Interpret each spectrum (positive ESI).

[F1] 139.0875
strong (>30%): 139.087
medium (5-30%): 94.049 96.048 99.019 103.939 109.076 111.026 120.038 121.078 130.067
Likely formula C7H10N2O ([M+H]+, ion C7H11N2O+). Eluted at 11.0 min.

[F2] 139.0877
strong (>30%): 121.076 [C7H9N2+ (H2O lost)] 139.086 [C7H11N2O+ (precursor)]
medium (5-30%): 109.073 130.034
weak (<5%): 97.991
Likely formula C7H10N2O ([M+H]+, ion C7H11N2O+). This scan alone may not settle the call. Eluted at 11.0 min.
Structure candidates for C7H10N2O [M+H]+, most likely first: 2-(3-methylpyrazin-2-yl)ethanol, Cc1nccnc1CCO 24%; 2-(6-methylpyrazin-2-yl)ethanol, Cc1cncc(CCO)n1 17%; 2-(5-methylpyrazin-2-yl)ethanol, Cc1cnc(CCO)cn1 4%; 3-(2-methyl-1H-imidazol-5-yl)prop-2-en-1-ol, Cc1ncc(C=CCO)[nH]1 3%; not listed 52%

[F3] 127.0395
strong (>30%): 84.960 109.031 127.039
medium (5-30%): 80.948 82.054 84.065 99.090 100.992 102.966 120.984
Tentative composition C6H7O3+. This scan alone may not settle the call. Eluted at 11.0 min.

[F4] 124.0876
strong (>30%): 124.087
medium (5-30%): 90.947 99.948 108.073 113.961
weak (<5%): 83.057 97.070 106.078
Likely formula C6H9N3 ([M+H]+, ion C6H10N3+). Eluted at 11.2 min.

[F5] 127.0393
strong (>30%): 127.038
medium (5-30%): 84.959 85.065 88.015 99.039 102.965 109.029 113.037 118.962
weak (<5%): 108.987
Precursor loses H2O to 109.029. By mass alone: 109.029 C6H5O2+. Eluted at 11.0 min.

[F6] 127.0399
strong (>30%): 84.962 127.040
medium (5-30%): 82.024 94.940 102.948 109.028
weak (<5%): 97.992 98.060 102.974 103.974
Ion formula C6H7O3+; adduct and structure open. Eluted at 11.0 min.

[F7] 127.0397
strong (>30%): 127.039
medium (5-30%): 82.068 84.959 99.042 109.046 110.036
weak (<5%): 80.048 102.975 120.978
Tentative composition C6H7O3+. This scan alone may not settle the call. Eluted at 11.1 min.

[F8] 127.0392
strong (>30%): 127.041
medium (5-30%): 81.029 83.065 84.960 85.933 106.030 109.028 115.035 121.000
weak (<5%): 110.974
Tentative composition C6H7O3+. Eluted at 11.0 min.

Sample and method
Mass spectrometer: maXis 4G
Sample metadata: run type: blank; method: direct injection, maXis 4G
Title: AMG Bloom Attack untreated supernatant
